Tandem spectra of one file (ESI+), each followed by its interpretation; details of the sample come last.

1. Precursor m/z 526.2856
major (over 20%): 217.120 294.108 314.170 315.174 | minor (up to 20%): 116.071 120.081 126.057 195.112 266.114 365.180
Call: Low-mass fragments fit 120.081 C8H10N+, 116.071 C5H10NO2+. Elutes at 2.9 min.

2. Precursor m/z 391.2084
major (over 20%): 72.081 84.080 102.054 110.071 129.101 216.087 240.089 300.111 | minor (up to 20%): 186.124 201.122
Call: Candidate ion formulas, none certain: C18H27N6O4+ (100% of fragment height). Low-mass fragments fit 110.071 C5H8N3+, 102.054 C4H8NO2+, 84.080 C5H10N+, 72.081 C4H10N+. Possible markers: 110.071 (histidine immonium), 84.080 (lysine or pipecolate immonium). Elutes at 2.9 min.

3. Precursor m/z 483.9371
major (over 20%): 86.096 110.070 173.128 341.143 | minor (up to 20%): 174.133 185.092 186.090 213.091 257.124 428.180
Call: Low-mass fragments fit 110.070 C5H8N3+, 86.096 C5H12N+. Possible markers: 110.070 (histidine immonium), 86.096 (leucine or isoleucine immonium). Elutes at 3.0 min.

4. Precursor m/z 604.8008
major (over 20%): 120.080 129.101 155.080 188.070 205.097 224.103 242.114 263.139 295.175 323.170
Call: Low-mass fragments fit 120.080 C8H10N+. Possible markers: 120.080 (phenylalanine immonium). Elutes at 3.5 min.

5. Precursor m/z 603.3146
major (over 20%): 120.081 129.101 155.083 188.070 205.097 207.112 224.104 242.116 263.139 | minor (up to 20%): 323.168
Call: Likely formula C29H42N6O8 ([M+H]+, ion C29H43N6O8+). Class: Polypeptides. A better scan would help confirm this. Elutes at 3.5 min.
Assigned peaks: 120.081 = C8H10N+ | 129.101 = C6H13N2O+ | 188.070 = C11H10NO2+ | 205.097 = C11H13N2O2+ | 207.112 = C11H15N2O2+ | 263.139 = C14H19N2O3+ | 323.168 = C10H23N6O6+
Possible structures for C29H42N6O8 [M+H]+ (probability): CC(C)C(NC(=O)C(CO)NC(=O)C1CCCN1C(=O)CN)C(=O)N1CCCC1C(=O)NC(Cc1ccccc1)C(=O)O (in silico), p=10% | not listed, p=90%

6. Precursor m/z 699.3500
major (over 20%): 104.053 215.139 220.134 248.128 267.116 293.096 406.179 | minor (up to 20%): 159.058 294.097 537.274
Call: Not annotated. Elutes at 3.5 min.

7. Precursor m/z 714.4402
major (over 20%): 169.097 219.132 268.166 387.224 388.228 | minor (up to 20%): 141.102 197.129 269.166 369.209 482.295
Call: Low-mass fragments fit 169.097 C8H13N2O2+, 141.102 C7H13N2O+. Elutes at 3.6 min.

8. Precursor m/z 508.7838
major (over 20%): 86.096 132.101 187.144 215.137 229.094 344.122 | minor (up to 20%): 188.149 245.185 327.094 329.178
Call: Low-mass fragments fit 86.096 C5H12N+. Elutes at 3.9 min.

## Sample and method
Species: Acinonyx jubatus
Instrument: maXis
Study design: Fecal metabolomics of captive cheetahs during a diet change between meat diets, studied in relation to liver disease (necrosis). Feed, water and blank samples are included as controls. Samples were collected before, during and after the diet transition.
Sample metadata: time: revert; material: feces; method: C18 positive ESI maXis; health: healthy
Study: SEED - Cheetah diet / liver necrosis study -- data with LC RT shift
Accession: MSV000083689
